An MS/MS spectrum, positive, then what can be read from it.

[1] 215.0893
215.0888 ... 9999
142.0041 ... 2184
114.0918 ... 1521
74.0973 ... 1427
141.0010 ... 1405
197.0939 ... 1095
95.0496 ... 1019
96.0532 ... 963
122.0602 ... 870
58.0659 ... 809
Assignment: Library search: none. No formula scored well. Small ions: 122.0602 C7H8NO+. Observed at 1.2 min.

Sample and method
Source given for the study: environmental samples
Acquired on: Q Exactive HF
Preparation in this study: Seawater DOM solid-phase extracted on PPL cartridges; LC-MS/MS in positive mode on a Q Exactive HF.
Study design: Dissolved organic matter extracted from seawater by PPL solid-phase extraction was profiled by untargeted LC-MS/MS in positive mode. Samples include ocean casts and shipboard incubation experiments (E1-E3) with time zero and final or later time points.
This injection: method: LC-MS/MS positive mode, Q Exactive HF; material: seawater dissolved organic matter; extract: PPL solid-phase extraction; setting: incubation experiment E1
Dataset: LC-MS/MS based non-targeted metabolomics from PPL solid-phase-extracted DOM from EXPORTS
Keywords: DOM, LC-MS/MS
Accession: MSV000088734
